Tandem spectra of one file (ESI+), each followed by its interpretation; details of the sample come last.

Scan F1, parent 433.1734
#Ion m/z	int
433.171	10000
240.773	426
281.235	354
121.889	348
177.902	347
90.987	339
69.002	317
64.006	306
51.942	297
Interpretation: Tentative composition C23H26N2NaO5+. This scan alone may not settle the call. Eluted at 3.7 min.

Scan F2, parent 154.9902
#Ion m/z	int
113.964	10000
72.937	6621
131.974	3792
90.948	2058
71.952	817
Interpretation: Likely inorganic or metal-containing ion. Confidence 0.80. Eluted at 3.7 min.

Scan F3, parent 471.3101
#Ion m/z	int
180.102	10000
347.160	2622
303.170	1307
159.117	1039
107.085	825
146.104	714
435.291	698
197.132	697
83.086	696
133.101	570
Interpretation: By mass alone: 159.117 C12H15+, 133.101 C10H13+, 107.085 C8H11+, 83.086 C6H11+. Eluted at 3.7 min.

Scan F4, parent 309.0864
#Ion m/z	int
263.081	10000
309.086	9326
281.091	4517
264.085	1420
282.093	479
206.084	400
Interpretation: Likely Flazin, O=C(O)c1cc2c([nH]c3ccccc32)c(-c2ccc(CO)o2)n1 (C17H12N2O4, [M+H]+). Confidence 0.75. Eluted at 3.8 min.
Peaks: m/z 309.086 precursor; m/z 281.091 C16H13N2O3+; m/z 263.081 C16H11N2O2+
Structure candidates for C17H12N2O4 [M+H]+, most likely first: Flazin, O=C(O)c1cc2c([nH]c3ccccc32)c(-c2ccc(CO)o2)n1 0.75; other 0.25

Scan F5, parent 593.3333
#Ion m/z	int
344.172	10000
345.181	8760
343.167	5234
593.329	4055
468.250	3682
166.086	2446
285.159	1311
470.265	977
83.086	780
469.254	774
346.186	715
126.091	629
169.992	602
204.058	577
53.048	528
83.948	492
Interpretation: Likely formula C33H44N4O6 ([M+H]+, ion C33H45N4O6+). Class: Tetrapyrroles and derivatives. Confidence 0.84. Eluted at 3.8 min.
Peaks: m/z 593.329 precursor; m/z 470.265 C26H36N3O5+; m/z 468.250 C26H34N3O5+; m/z 345.181 C19H25N2O4+; m/z 344.172 C19H24N2O4+•; m/z 343.167 C22H21N3O+•; m/z 285.159 C17H21N2O2+; m/z 166.086 C9H12NO2+; m/z 126.091 C7H12NO+; m/z 83.086 C6H11+
Structure candidates for C33H44N4O6 [M+H]+, most likely first: CCC1=C(C)C(=O)NC1CC1=NC(=Cc2[nH]c(CC3NC(=O)C(CC)C3C)c(C)c2CCC(=O)O)C(CCC(=O)O)=C1C (in silico) 0.12; CCC=C(C)C(Cc1[nH]c(C=C2N=C(CC3NC(=O)C(C)=C3CC)C(C)=C2CCC(=O)O)c(CCC(=O)O)c1C)NC=O 0.04; other 0.84

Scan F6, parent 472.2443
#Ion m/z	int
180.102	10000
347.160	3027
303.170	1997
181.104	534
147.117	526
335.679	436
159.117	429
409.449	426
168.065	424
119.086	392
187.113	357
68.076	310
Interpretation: Ranked ion formulas (unconfirmed): C25H34N3O6+, score 0.42. By mass alone: 147.117 C11H15+. Eluted at 3.8 min.

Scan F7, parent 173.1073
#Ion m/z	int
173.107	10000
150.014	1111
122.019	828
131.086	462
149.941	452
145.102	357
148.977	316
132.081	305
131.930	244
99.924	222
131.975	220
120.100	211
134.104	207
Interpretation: Likely inorganic or metal-containing ion. This scan alone may not settle the call. Confidence 0.78. Eluted at 3.8 min.

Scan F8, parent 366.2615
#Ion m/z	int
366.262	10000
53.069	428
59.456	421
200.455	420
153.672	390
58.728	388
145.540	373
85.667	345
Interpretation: Tentative composition C19H37NNaO4+. This scan alone may not settle the call. Eluted at 3.9 min.

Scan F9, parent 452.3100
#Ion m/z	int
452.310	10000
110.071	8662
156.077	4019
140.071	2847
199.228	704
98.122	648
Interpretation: Composition C24H42N3O5+; not identified further. This scan alone may not settle the call. Confidence 0.90. Eluted at 4.0 min.
Peaks: m/z 452.310 precursor; m/z 156.077 C6H10N3O2+; m/z 140.071 C7H10NO2+; m/z 110.071 C5H8N3+

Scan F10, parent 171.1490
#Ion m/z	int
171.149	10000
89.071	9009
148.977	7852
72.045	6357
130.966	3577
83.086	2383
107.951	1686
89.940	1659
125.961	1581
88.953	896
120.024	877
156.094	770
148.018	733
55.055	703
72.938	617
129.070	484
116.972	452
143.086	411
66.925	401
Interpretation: Tentatively 3-Cyclohexyl-1,1-dimethylurea, CN(C)C(=O)NC1CCCCC1 (C9H18N2O, [M+H]+). Confidence 0.59. Eluted at 4.0 min.
Peaks: m/z 171.149 precursor; m/z 89.071 C3H9N2O+; m/z 83.086 C6H11+; m/z 72.045 C3H6NO+; m/z 55.055 C4H7+
Structure candidates for C9H18N2O [M+H]+, most likely first: 3-Cyclohexyl-1,1-dimethylurea, CN(C)C(=O)NC1CCCCC1 0.59; other 0.41

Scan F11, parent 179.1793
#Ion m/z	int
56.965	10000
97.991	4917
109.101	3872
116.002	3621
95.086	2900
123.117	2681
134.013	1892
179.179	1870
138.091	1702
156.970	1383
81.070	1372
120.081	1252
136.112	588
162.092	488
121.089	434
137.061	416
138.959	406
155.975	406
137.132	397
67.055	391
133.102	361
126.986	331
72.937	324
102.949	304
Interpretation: Mass differences fit C4H8 to 123.117. By mass alone: 123.117 C9H15+, 109.101 C8H13+, 95.086 C7H11+, 81.070 C6H9+. Eluted at 4.2 min.

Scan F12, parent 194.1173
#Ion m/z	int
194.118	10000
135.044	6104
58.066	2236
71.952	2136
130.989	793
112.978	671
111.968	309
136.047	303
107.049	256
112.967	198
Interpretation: Likely formula C11H16NO2 ([M]+, ion C11H16NO2+). Confidence 0.81. Eluted at 4.2 min.
Peaks: m/z 194.118 precursor; m/z 135.044 C8H7O2+; m/z 107.049 C7H7O+; m/z 58.066 C3H8N+
Structure candidates for C11H16NO2 [M]+, most likely first: (4-carboxyphenyl)methyl-trimethylazanium, C[N+](C)(C)Cc1ccc(C(=O)O)cc1 0.48; (3-carboxyphenyl)methyl-trimethylazanium, C[N+](C)(C)Cc1cccc(C(=O)O)c1 0.03; other 0.49

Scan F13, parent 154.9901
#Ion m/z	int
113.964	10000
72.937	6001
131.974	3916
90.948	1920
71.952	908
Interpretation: Likely inorganic or metal-containing ion. Confidence 0.80. Eluted at 4.2 min.

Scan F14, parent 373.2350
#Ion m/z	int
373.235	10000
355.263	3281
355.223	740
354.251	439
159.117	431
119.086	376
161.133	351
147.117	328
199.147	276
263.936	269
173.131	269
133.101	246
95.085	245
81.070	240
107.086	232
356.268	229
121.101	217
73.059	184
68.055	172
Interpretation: Tentative composition C21H34NaO4+. Eluted at 4.2 min.

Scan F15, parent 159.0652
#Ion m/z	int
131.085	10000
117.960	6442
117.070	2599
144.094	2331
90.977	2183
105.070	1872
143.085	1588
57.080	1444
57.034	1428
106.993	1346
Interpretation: Tentative composition C7H11O4+. This scan alone may not settle the call. Eluted at 4.3 min.

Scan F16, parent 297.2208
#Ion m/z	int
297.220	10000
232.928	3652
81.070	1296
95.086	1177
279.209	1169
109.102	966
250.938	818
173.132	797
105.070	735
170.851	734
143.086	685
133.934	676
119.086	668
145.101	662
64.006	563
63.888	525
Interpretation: Tentative composition C21H29O+. Eluted at 4.3 min.

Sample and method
Organism: Rattus
Mass spectrometer: Q Exactive
Study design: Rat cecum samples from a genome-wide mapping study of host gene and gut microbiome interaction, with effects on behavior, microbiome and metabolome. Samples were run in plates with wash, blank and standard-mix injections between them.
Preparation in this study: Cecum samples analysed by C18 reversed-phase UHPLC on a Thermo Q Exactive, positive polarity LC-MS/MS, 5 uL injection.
Material: cecum
Method: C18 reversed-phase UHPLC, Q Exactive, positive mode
Data set: SEED - Rat Cecum
